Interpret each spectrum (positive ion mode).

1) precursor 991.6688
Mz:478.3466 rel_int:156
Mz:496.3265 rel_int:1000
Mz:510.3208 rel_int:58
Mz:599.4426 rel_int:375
The ion is C48H101N2O14P2+. This scan alone may not settle the call. tR 17.8 min.
Peaks:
- 478.3466 C35H44N+

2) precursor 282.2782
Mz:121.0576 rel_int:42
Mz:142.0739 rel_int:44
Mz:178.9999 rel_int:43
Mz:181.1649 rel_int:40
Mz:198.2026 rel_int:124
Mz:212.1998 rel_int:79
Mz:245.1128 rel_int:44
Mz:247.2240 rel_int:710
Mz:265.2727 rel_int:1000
Tentative composition C18H36NO+. Much of the strong signal is not assigned to this ion. tR 18.4 min.

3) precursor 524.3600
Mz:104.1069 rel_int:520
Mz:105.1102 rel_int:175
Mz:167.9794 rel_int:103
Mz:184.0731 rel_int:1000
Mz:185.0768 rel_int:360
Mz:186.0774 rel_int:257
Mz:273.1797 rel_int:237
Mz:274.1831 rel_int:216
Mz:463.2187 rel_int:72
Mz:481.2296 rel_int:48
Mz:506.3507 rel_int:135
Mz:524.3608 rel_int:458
Tentative composition C26H53NO7P+. What was isolated is the M+2 isotope of that ion. tR 19.0 min.

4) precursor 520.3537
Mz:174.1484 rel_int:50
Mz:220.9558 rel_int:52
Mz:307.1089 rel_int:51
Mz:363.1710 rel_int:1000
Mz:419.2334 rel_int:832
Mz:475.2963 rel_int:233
[M+NH4]+ of C30H47O4P; best candidate, uncertain: bis(2,4-ditert-butylphenyl) ethyl phosphate, CCOP(=O)(Oc1ccc(C(C)(C)C)cc1C(C)(C)C)Oc1ccc(C(C)(C)C)cc1C(C)(C)C. tR 18.8 min.
Chance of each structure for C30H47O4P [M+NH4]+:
- bis(2,4-ditert-butylphenyl) ethyl phosphate, CCOP(=O)(Oc1ccc(C(C)(C)C)cc1C(C)(C)C)Oc1ccc(C(C)(C)C)cc1C(C)(C)C 0.62
- other 0.38
Peaks:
- 307.1089 C16H20O4P+
- 363.1710 C20H28O4P+
- 419.2334 C24H36O4P+
- 475.2963 C28H44O4P+ (C2H7N lost)

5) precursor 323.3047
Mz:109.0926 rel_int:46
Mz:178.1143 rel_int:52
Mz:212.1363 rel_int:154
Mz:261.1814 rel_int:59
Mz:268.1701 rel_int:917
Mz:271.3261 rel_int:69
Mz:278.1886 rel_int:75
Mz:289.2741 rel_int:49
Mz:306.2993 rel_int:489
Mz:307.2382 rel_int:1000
Tentative composition C20H39N2O+. This scan alone may not settle the call. Much of the strong signal is not assigned to this ion. tR 17.5 min.

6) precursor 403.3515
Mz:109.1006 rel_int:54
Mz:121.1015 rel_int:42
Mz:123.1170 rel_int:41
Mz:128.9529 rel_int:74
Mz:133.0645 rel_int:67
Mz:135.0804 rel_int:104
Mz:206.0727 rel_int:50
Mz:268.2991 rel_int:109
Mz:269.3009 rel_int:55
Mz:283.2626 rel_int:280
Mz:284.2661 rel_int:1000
By mass alone: 135.0804 C9H11O+, 109.1006 C8H13+. No confident formula. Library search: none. tR 17.4 min.

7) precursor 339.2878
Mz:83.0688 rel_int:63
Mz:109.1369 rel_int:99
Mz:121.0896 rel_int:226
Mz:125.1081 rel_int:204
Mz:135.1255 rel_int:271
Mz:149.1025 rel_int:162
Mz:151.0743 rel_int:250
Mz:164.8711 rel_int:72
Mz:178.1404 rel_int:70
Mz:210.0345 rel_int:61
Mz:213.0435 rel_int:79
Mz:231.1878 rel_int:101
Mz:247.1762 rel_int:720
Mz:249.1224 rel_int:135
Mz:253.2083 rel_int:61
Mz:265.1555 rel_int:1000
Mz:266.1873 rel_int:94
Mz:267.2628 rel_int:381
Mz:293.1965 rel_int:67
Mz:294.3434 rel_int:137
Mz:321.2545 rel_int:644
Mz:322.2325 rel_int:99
The ion is C21H39O3+. This scan alone may not settle the call. Much of the strong signal is not assigned to this ion. tR 18.8 min.

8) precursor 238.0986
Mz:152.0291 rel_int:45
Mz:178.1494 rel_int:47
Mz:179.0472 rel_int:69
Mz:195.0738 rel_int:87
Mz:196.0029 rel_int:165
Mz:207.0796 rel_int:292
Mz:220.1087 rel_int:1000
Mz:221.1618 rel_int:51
The ion is C13H17ClNO+. This scan alone may not settle the call. Much of the strong signal is not assigned to this ion. tR 17.1 min.

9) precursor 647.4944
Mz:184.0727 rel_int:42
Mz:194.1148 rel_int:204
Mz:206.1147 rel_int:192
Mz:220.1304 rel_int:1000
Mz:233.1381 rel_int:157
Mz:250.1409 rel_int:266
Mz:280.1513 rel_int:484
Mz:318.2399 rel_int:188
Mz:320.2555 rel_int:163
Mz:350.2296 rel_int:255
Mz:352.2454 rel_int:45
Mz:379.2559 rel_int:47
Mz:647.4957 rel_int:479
Ion C36H68N2NaO6+, likely [M+Na]+ of C36H68N2O6; structure open. tR 18.3 min.
Peaks:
- 194.1148 C9H17NNaO2+
- 206.1147 C10H17NNaO2+
- 220.1304 C11H19NNaO2+
- 233.1381 C11H21O5+
- 250.1409 C12H21NNaO3+
- 280.1513 C13H23NNaO4+
- 318.2399 C18H33NNaO2+
- 320.2555 C18H35NNaO2+
- 350.2296 C18H33NNaO4+
- 352.2454 C18H35NNaO4+
- 379.2559 C19H36N2NaO4+
- 647.4957 precursor

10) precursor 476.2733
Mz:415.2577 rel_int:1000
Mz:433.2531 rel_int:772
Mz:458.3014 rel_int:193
A weak lead: LPE 16:0, C21H44NO7P, [M+Na]+. This scan alone may not settle the call. tR 18.4 min.
Peaks:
- 415.2577 C20H41NaO5P+ (CH3NO2 lost)

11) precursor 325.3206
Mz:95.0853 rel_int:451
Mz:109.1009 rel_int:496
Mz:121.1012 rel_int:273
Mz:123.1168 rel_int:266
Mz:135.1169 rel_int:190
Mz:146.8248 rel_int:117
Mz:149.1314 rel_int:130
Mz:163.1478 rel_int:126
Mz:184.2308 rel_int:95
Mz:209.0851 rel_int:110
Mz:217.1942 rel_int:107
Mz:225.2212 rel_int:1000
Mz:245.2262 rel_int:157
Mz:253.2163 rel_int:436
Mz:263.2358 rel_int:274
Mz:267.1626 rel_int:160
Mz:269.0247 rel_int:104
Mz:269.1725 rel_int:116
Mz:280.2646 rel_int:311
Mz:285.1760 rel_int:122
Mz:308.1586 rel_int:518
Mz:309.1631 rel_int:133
Mass differences fit C2H7N to 280.2646. By mass alone: 123.1168 C9H15+, 121.1012 C9H13+, 109.1009 C8H13+, 95.0853 C7H11+. No confident formula. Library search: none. tR 18.9 min.

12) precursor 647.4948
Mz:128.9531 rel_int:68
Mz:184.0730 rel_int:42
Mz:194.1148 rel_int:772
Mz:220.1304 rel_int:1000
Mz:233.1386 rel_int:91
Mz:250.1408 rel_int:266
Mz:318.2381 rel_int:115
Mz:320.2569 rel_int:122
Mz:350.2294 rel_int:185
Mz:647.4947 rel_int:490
Ion C36H68N2NaO6+, likely [M+Na]+ of C36H68N2O6; structure open. tR 17.3 min.
Peaks:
- 194.1148 C9H17NNaO2+
- 220.1304 C11H19NNaO2+
- 233.1386 C11H21O5+
- 250.1408 C12H21NNaO3+
- 350.2294 C18H33NNaO4+
- 647.4947 precursor

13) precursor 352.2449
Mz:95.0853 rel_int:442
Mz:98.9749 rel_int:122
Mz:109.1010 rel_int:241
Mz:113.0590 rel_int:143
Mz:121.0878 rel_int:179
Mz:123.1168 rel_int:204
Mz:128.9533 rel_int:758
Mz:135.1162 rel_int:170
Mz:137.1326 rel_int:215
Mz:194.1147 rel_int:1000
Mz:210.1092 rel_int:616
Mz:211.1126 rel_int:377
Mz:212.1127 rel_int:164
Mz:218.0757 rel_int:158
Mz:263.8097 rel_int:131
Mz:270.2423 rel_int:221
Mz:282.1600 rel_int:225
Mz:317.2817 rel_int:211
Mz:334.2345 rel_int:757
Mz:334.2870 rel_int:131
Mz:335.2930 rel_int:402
Mass differences fit H2O to 334.2345. By mass alone: 137.1326 C10H17+, 135.1162 C10H15+, 123.1168 C9H15+, 109.1010 C8H13+, 95.0853 C7H11+. No confident formula. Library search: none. tR 17.4 min.

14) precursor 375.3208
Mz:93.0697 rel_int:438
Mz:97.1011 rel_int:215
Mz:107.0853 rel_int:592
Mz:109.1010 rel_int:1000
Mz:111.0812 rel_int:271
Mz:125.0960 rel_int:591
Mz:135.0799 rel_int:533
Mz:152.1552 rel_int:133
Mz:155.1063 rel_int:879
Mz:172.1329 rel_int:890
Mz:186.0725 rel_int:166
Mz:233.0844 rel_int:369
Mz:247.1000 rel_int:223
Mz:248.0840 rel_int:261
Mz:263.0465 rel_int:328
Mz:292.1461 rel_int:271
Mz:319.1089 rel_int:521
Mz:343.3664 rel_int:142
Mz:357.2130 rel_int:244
By mass alone: 172.1329 C9H18NO2+, 125.0960 C8H13O+, 109.1010 C8H13+, 107.0853 C8H11+, 97.1011 C7H13+, 93.0697 C7H9+. Formula candidates: C20H43N2O4+, score 0.45. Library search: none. tR 17.2 min.

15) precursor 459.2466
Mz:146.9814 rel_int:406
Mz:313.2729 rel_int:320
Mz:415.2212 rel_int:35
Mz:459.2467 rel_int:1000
[M+Na]+ of C21H41O7P; a weak lead is C=COP(=O)(O)OCC(O)COC(=O)CCCCCCCCCCCCCCC or something close to it. Class: Glycerophospholipids. tR 18.0 min.
Chance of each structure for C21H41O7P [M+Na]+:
- C=COP(=O)(O)OCC(O)COC(=O)CCCCCCCCCCCCCCC 0.25
- CCCCCCCCCCCCCCCC(=O)OCC(O)COP1(=O)OCCO1 (in silico) 0.10
- other 0.65
Peaks:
- 146.9814 C2H5NaO4P+
- 313.2729 C19H37O3+
- 415.2212 C19H37NaO6P+ (C2H4O lost)
- 459.2467 precursor

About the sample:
Organism or sample type: Mus musculus
Instrument: LTQ Orbitrap Velos
Method: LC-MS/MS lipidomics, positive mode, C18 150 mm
Strain: C57BL/6J
Extract: MPLEx chloroform/methanol, lipid phase
Treatment: wild-type West Nile virus
Time: 4 days
Material: brain cortex
Dataset: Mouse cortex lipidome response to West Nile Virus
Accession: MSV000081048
